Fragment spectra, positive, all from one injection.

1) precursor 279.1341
84.079 57
104.048 100 "C7H6N+"
110.024 55 "C5H4NO2+"
120.080 85 "C8H10N+"
129.100 117
131.060 38
132.069 82
147.023 45
147.092 999 "C9H11N2+"
148.097 121
Result: [M+H]+ of C14H18N2O4, probably alpha-ribazole, Cc1cc2ncn(C3OC(CO)C(O)C3O)c2cc1C. Likely class: Nucleoside and nucleotide analogues. RT 0.7 min.
Candidates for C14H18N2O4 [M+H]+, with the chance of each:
alpha-ribazole, Cc1cc2ncn(C3OC(CO)C(O)C3O)c2cc1C (0.80)
none of these (0.20)

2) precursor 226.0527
92.051 113 "C6H6N+"
95.067 91
104.048 104 "C7H6N+"
107.053 149
109.009 87
115.938 113
117.058 84
120.043 410
123.023 198
123.080 107 "C8H11O+"
136.018 109
146.057 86
148.019 95
149.029 122
150.037 368 "C8H8NS+ loss of C2H4O3"
162.050 87
167.062 89
172.951 96
178.032 999 "C9H8NOS+ loss of CH4O2"
178.062 126
179.035 131
193.078 104
Result: Likely formula C10H11NO3S ([M+H]+, ion C10H12NO3S+). RT 3.9 min.

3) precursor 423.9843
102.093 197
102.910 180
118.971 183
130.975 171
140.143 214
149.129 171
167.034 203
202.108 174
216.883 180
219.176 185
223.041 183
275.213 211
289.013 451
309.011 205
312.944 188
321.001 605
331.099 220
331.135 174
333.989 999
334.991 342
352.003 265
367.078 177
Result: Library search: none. No confident formula. Fragments with one fitting formula: 140.143 C9H18N+, 102.093 C5H12NO+. RT 5.3 min.

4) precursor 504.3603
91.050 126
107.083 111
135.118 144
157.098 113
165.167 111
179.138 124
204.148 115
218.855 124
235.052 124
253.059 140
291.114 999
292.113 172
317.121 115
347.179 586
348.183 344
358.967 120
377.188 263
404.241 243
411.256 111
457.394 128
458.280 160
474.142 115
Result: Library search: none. No confident formula. Fragments with one fitting formula: 135.118 C10H15+. RT 9.9 min.

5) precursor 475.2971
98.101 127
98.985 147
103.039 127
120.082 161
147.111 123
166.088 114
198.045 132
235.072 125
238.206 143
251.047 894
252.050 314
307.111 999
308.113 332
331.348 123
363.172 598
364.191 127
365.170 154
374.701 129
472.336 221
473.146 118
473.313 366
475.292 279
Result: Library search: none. No confident formula. Fragments with one fitting formula: 120.082 C8H10N+, 103.039 C4H7O3+. RT 10.5 min.

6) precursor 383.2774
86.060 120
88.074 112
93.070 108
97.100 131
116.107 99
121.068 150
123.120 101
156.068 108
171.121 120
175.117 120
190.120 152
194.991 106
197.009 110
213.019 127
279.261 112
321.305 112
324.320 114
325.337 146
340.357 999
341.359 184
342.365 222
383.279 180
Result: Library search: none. No confident formula. Fragments with one fitting formula: 93.070 C7H9+, 86.060 C4H8NO+. RT 10.7 min.

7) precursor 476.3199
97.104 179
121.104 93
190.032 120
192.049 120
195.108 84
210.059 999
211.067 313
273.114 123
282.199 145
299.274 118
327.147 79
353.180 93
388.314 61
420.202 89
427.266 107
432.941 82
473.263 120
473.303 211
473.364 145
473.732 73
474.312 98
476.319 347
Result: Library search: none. Formula candidates: C28H46NO3S+ 0.11. RT 11.6 min.

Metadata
Source given for the study: Homo sapiens
Instrument: maXis
Preparation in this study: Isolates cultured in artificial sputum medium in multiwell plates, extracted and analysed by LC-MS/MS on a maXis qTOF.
This injection: medium: artificial sputum medium; material: culture
Project: CF Strains ASM Media
MassIVE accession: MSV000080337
